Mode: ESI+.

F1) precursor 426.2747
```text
83.0862 : 36
122.0966 : 130 [C8H12N+]
126.0907 : 46 [C7H12NO+]
150.0906 : 28
213.1397 : 22
227.1524 : 22
241.1710 : 29
272.1522 : 98
284.1657 : 29
300.1844 : 126 [C18H24N2O2+•]
301.1916 : 1000 [C18H25N2O2+]
302.1957 : 214
303.1697 : 35
303.1940 : 26
426.2755 : 469 [C25H36N3O3+ (precursor)]
```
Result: Best ion formula, uncertain: C25H36N3O3+. Confidence 0.69. Eluted at 259 s.

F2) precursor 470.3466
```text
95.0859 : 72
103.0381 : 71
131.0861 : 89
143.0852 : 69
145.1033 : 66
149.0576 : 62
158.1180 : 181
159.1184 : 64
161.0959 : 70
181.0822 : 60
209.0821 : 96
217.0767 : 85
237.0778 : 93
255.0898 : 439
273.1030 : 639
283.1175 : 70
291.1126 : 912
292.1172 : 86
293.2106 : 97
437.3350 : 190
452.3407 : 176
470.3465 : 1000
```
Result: Best ion formula, uncertain: C26H48NO6+. This scan alone may not settle the call. Eluted at 260 s.

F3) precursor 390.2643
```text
83.0474 : 17
93.0721 : 13
99.0475 : 12
105.0703 : 29 [C8H9+]
109.0980 : 12
131.0871 : 13
133.0982 : 15
145.1009 : 20 [C11H13+]
153.0534 : 13
159.1189 : 22
244.2076 : 23
246.1495 : 14 [C15H20NO2+]
272.2016 : 302 [C18H26NO+]
273.2026 : 95
274.2083 : 22
290.2124 : 189 [C18H28NO2+]
291.2156 : 42
292.2260 : 17
390.2646 : 1000 [C23H36NO4+ (precursor)]
```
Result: Best ion formula, uncertain: C23H36NO4+. This scan alone may not settle the call. Confidence 0.82. Eluted at 262 s.

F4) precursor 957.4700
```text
85.0290 : 56 [C4H5O2+]
129.0547 : 56 [C6H9O3+]
141.0171 : 108
147.0644 : 165 [C6H11O4+]
203.1806 : 59 [C15H23+]
225.0744 : 83
243.0865 : 66 [C11H15O6+]
247.1707 : 73
279.1065 : 80
393.3170 : 95
395.3257 : 77
411.3260 : 150 [C28H43O2+]
413.3395 : 54
421.3109 : 97 [C29H41O2+]
437.3447 : 123
439.3211 : 307 [C29H43O3+]
440.3269 : 90
455.3549 : 147
456.3579 : 48
457.3317 : 1000 [C29H45O4+]
458.3342 : 310
459.3379 : 66
```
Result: [M+H]+ of C47H72O20; a weak lead is CC1OC(OC2C(OC(=O)C34CCC(C)(C)CC3C3=CCC5C6(C)CC(O)C(OC7OC(C(=O)O)C(O)C(O)C7O)C(C)(C(=O)O)C6CCC5(C)C3(C)CC4)OCC(O)C2O)C(O)C(O)C1O or something close to it. Class: Prenol lipids. Confidence 0.52. Eluted at 264 s.
Structure candidates for C47H72O20 [M+H]+, most likely first: 41% CC1OC(OC2C(OC(=O)C34CCC(C)(C)CC3C3=CCC5C6(C)CC(O)C(OC7OC(C(=O)O)C(O)C(O)C7O)C(C)(C(=O)O)C6CCC5(C)C3(C)CC4)OCC(O)C2O)C(O)C(O)C1O; 3% Celosin H, CC1(C)CCC2(C(=O)OC3OC(CO)C(O)C(O)C3O)CCC3(C)C(=CCC4C5(C)CC(O)C(OC6OC(C(=O)O)C(O)C(OC7OCC(O)C(O)C7O)C6O)C(C)(C=O)C5CCC43C)C2C1; 3% CC1OC(OC(=O)C23CCC(C)(C)CC2C2=CCC4C5(C)CC(O)C(OC6OC(C(=O)O)C(O)C(O)C6O)C(C)(C(=O)O)C5CCC4(C)C2(C)CC3)C(OC2OCC(O)C(O)C2O)C(O)C1O (in silico); 53% none of these

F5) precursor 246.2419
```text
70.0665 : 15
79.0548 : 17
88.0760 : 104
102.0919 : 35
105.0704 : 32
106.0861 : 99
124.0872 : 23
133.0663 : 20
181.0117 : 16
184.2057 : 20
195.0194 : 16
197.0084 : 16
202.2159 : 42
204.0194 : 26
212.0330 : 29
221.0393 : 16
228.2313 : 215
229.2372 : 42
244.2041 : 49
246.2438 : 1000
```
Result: Ion formula C14H32NO2+; adduct and structure open. This scan alone may not settle the call. Eluted at 266 s.

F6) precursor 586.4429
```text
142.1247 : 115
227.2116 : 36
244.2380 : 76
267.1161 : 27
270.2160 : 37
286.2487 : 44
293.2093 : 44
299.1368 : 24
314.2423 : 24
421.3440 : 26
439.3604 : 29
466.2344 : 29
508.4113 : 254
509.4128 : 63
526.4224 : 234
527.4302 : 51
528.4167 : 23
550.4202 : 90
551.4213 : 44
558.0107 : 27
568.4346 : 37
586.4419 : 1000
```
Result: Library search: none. Formula: undetermined. Neutral losses: C2H4O2 to 526.4224. Eluted at 271 s.

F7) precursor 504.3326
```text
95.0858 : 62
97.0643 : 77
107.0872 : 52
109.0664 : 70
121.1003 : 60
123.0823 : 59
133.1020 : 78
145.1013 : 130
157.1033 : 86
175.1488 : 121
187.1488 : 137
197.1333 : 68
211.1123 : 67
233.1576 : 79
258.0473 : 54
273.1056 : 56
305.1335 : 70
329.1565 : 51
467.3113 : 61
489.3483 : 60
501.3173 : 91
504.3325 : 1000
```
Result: Best ion formula, uncertain: C29H46NO6+. Eluted at 283 s.

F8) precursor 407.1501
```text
95.0513 : 27
105.0331 : 42 [C7H5O+]
106.0340 : 32
107.0493 : 1000 [C7H7O+]
108.0527 : 96
123.0447 : 454
124.0475 : 28
147.0446 : 46 [C9H7O2+]
165.0542 : 552 [C9H9O3+]
166.0598 : 32
177.0563 : 38
179.0705 : 61 [C10H11O3+]
183.1122 : 32
225.0729 : 26
225.1083 : 34
271.0981 : 58
337.1584 : 25
341.2345 : 31
360.1387 : 23
405.2189 : 43
```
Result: C24H23O6+; most likely C24H22O6 as [M+H]+. No structure assigned. Confidence 0.77. Eluted at 298 s.

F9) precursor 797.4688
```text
133.1028 : 157
141.0179 : 512 [C6H5O4+]
145.0487 : 133
147.1176 : 118 [C11H15+]
159.0290 : 190 [C6H7O5+]
161.1331 : 118 [C12H17+]
163.1483 : 114 [C12H19+]
177.1653 : 180
189.1646 : 219 [C14H21+]
201.1642 : 131 [C15H21+]
203.1803 : 334 [C15H23+]
215.1796 : 130 [C16H23+]
217.1949 : 265 [C16H25+]
219.1758 : 191
221.1898 : 139 [C15H25O+]
233.1905 : 157 [C16H25O+]
405.3494 : 177
423.3622 : 1000 [C30H47O+]
424.3665 : 307
441.3717 : 734
442.3726 : 190
599.3950 : 138 [C36H55O7+]
```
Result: [M+H]+ of C42H68O14; a weak lead is Soyasaponin III, CC1(C)CC(O)C2(C)CCC3(C)C(=CCC4C5(C)CCC(OC6OC(C(=O)O)C(O)C(O)C6OC6OC(CO)C(O)C(O)C6O)C(C)(CO)C5CCC43C)C2C1 or something close to it. Confidence 0.68. Eluted at 311 s.
Structure candidates for C42H68O14 [M+H]+, most likely first: 68% Soyasaponin III, CC1(C)CC(O)C2(C)CCC3(C)C(=CCC4C5(C)CCC(OC6OC(C(=O)O)C(O)C(O)C6OC6OC(CO)C(O)C(O)C6O)C(C)(CO)C5CCC43C)C2C1; 7% CC1(C)CC2C3=CCC4C5(C)CCC(OC6OC(C(=O)O)C(O)C(O)C6OC6OC(CO)C(O)C(O)C6O)C(C)(CO)C5CCC4(C)C3(C)CCC2(C)CC1O; 25% none of these

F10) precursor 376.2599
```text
125.0706 : 25 [C6H9N2O+]
126.0550 : 38 [C6H8NO2+]
191.1196 : 13
208.1450 : 35 [C11H18N3O+]
209.1287 : 188 [C11H17N2O2+]
210.1309 : 40
218.1289 : 91 [C12H16N3O+]
219.1120 : 21
274.1919 : 19 [C16H24N3O+]
275.1767 : 108 [C16H23N2O2+ (piece *c1cc(NC(=O)C(C)(C)C)cc(NC(=O)C(C)(C)C)c1)]
276.1822 : 16
292.2022 : 282 [C16H26N3O2+ (piece *Nc1cc(NC(=O)C(C)(C)C)cc(NC(=O)C(C)(C)C)c1)]
293.1875 : 168
294.1887 : 33
302.1861 : 296 [C17H24N3O2+ (loss of C4H10O)]
303.1908 : 72
304.1946 : 7
343.2250 : 10
344.2355 : 8
358.2492 : 31 [C21H32N3O2+ (loss of H2O)]
359.2543 : 14
376.2603 : 1000 [C21H34N3O3+ (precursor)]
```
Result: [M+H]+ of C21H33N3O3, probably CC(C)(C)C(=O)Nc1cc(NC(=O)C(C)(C)C)cc(NC(=O)C(C)(C)C)c1. Class: Benzene and substituted derivatives. Confidence 0.71. Eluted at 320 s.
Structure candidates for C21H33N3O3 [M+H]+, most likely first: 71% CC(C)(C)C(=O)Nc1cc(NC(=O)C(C)(C)C)cc(NC(=O)C(C)(C)C)c1; 29% none of these

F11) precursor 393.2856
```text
161.1337 : 22
209.0780 : 22
209.1279 : 53 [C11H17N2O2+]
218.1289 : 46 [C12H16N3O+]
275.1770 : 44
292.2030 : 119 [C16H26N3O2+]
293.1863 : 99 [C16H25N2O3+]
302.1865 : 164
303.1919 : 56
376.2594 : 1000 [C21H34N3O3+ (loss of NH3)]
377.2634 : 308
378.2634 : 24
```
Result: Tentatively CC(C)(C)C(=O)Nc1cc(NC(=O)C(C)(C)C)cc(NC(=O)C(C)(C)C)c1 (C21H33N3O3, [M+NH4]+). Confidence 0.67. Eluted at 320 s.
Structure candidates for C21H33N3O3 [M+NH4]+, most likely first: 67% CC(C)(C)C(=O)Nc1cc(NC(=O)C(C)(C)C)cc(NC(=O)C(C)(C)C)c1; 5% N-[3,5-bis(2-methylbutanoylamino)phenyl]-2-methylbutanamide, CCC(C)C(=O)Nc1cc(NC(=O)C(C)CC)cc(NC(=O)C(C)CC)c1; 28% none of these

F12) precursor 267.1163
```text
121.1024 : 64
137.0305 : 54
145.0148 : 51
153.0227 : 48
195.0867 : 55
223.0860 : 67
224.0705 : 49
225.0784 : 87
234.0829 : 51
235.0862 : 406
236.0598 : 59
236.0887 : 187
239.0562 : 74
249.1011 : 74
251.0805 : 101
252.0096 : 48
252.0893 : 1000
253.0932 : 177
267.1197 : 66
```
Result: Reads as metal adduct ion. Confidence 0.80. Eluted at 337 s.

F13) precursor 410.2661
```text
84.0815 : 35
98.9836 : 137 [H4O4P+]
109.1046 : 33
121.1013 : 35
123.0412 : 77
145.1021 : 34
155.0141 : 115
173.1323 : 36
175.0279 : 54
209.0770 : 34
221.1162 : 46
237.1067 : 41
238.2530 : 1000 [C16H32N+]
239.1231 : 49
239.2548 : 210
251.0846 : 73
256.2679 : 209
257.2626 : 41
291.1545 : 33
389.1948 : 35
392.2526 : 90
410.2625 : 113 [C19H41NO6P+ (precursor)]
```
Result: C19H41NO6P+; most likely C19H40NO6P as [M+H]+. No structure assigned. This scan alone may not settle the call. Confidence 0.72. Eluted at 341 s.

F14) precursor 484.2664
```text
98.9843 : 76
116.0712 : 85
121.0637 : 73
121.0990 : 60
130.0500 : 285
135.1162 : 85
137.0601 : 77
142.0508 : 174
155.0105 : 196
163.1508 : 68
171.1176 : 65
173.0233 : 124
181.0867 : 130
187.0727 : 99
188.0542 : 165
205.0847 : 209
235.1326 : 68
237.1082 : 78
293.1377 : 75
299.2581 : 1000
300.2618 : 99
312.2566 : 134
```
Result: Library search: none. Formula: undetermined. Low-mass fragments fit 171.1176 C13H15+, 137.0601 C8H9O2+, 130.0500 C5H8NO3+, 116.0712 C5H10NO2+. Eluted at 344 s.

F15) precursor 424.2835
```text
97.0650 : 77 [C6H9O+]
123.0410 : 105
133.1021 : 53 [C10H13+]
135.1195 : 50
145.1016 : 59 [C11H13+]
149.1340 : 68
155.0111 : 74 [C3H8O5P+]
163.1121 : 54 [C11H15O+]
175.0308 : 57
187.1160 : 49
209.0820 : 59
237.1036 : 81
252.2695 : 1000 [C17H34N+]
253.2744 : 193
270.2819 : 211
271.2841 : 51
331.2154 : 66
350.2466 : 92 [C17H37NO4P+ (loss of C3H6O2)]
351.1805 : 102
407.2791 : 62
407.3333 : 52
424.2791 : 59 [C20H43NO6P+ (precursor)]
```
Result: Tentatively the lipid LPE O-15:1 (C20H42NO6P, [M+H]+). This scan alone may not settle the call. Confidence 0.65. Eluted at 356 s.

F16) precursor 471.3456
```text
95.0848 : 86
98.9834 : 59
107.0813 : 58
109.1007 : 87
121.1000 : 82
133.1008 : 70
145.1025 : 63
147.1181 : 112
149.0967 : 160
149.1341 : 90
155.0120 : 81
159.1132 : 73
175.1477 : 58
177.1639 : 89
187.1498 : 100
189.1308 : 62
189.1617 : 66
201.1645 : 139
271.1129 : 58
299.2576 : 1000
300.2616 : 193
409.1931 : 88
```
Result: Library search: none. Formula: undetermined. Low-mass fragments fit 159.1132 C7H15N2O2+, 149.0967 C10H13O+, 107.0813 C3H11N2O2+. Eluted at 365 s.

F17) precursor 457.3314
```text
95.0862 : 138 [C7H11+]
119.0858 : 334 [C9H11+]
121.1015 : 126 [C9H13+]
123.0424 : 160
133.1018 : 166 [C10H13+]
145.1018 : 340 [C11H13+]
147.1178 : 214 [C11H15+]
159.1173 : 150 [C12H15+]
161.1330 : 312 [C12H17+]
163.1483 : 177 [C12H19+]
173.1327 : 368 [C13H17+]
175.1472 : 209
187.1478 : 1000 [C14H19+]
188.1529 : 234
189.1624 : 249
201.1635 : 197 [C15H21+]
205.1588 : 210 [C14H21O+]
219.1378 : 208 [C14H19O2+]
233.1536 : 593 [C15H21O2+]
367.1846 : 125
393.3124 : 247
439.3223 : 199 [C29H43O3+ (loss of H2O)]
```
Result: C29H45O4+; most likely C29H44O4 as [M+H]+. No structure assigned. Confidence 0.84. Eluted at 368 s.
Structure candidates for C29H44O4 [M+H]+, most likely first: 19% 30-Norhederagenin, C=C1CCC2(C(=O)O)CCC3(C)C(=CCC4C5(C)CCC(O)C(C)(CO)C5CCC43C)C2C1; 4% CC1CCCC2(C(=O)O)CCC3(C)C(=CCC4C5(C)CC(O)C(=O)C(C)(C)C5CCC43C)C12; 77% none of these

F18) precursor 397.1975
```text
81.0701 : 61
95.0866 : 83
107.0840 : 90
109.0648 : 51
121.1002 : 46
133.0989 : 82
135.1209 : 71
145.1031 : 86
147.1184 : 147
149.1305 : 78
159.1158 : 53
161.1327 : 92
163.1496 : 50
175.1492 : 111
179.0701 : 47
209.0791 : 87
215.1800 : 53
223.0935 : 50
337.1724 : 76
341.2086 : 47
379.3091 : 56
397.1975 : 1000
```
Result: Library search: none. Formula: undetermined. Low-mass fragments fit 161.1327 C12H17+, 109.0648 C7H9O+, 81.0701 C6H9+. Eluted at 370 s.

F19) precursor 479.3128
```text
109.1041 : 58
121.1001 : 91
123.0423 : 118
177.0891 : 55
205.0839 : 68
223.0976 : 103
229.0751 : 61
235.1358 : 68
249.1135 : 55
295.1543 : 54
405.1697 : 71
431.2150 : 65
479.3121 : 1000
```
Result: Ion formula C29H44NaO4+; adduct and structure open. This ion alone may not settle the call. Eluted at 373 s.

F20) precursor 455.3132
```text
98.9844 : 94
109.1037 : 41
119.0847 : 37 [C9H11+]
123.0434 : 68
133.1011 : 41 [C10H13+]
135.1180 : 38 [C10H15+]
145.0988 : 59
147.1179 : 62 [C11H15+]
155.0099 : 427
159.1171 : 36 [C12H15+]
161.1330 : 46 [C12H17+]
173.1321 : 36 [C13H17+]
175.1512 : 38
177.1628 : 57
187.1479 : 37 [C14H19+]
201.1623 : 75
205.1224 : 44 [C13H17O2+]
209.0804 : 37 [C11H13O4+]
247.1656 : 43
367.1797 : 82
385.1875 : 43
455.3135 : 1000 [C27H44NaO4+ (precursor)]
```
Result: Best ion formula, uncertain: C27H44NaO4+. Confidence 0.66. Eluted at 377 s.
Structure candidates for C27H44O4 [M+Na]+, most likely first: 34% Calcitetrol, C=C1C(=CC=C2CCCC3(C)C2CCC3C(C)CCC(O)C(C)(C)O)CC(O)CC1O; 66% none of these

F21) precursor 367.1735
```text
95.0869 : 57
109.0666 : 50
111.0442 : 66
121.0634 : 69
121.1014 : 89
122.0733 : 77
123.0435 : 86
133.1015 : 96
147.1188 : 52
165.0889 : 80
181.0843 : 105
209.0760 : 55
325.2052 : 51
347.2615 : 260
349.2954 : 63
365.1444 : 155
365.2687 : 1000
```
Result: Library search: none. Formula: undetermined. Low-mass fragments fit 133.1015 C10H13+, 121.1014 C9H13+, 111.0442 C6H7O2+. Eluted at 382 s.

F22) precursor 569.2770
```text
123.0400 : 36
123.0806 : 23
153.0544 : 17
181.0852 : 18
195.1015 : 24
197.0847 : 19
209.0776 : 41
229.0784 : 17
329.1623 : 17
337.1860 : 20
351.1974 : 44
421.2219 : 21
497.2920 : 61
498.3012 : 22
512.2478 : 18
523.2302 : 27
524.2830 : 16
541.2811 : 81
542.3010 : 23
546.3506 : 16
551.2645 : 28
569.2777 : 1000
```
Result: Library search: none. Formula: undetermined. Low-mass fragments fit 153.0544 C8H9O3+, 123.0806 C8H11O+. Eluted at 384 s.

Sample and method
Mass spectrometer: maXis
Preparation in this study: Fecal extracts from a standard methanol extraction; C18 reversed-phase UHPLC with positive-mode LC-MS/MS on a Bruker maXis Impact.
Study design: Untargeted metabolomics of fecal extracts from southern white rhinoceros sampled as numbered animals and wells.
Sample: method: C18 RP-UHPLC, positive mode, Bruker maXis Impact; run type: pooled QC
Study: SD Zoo - TheWilds - Maxis
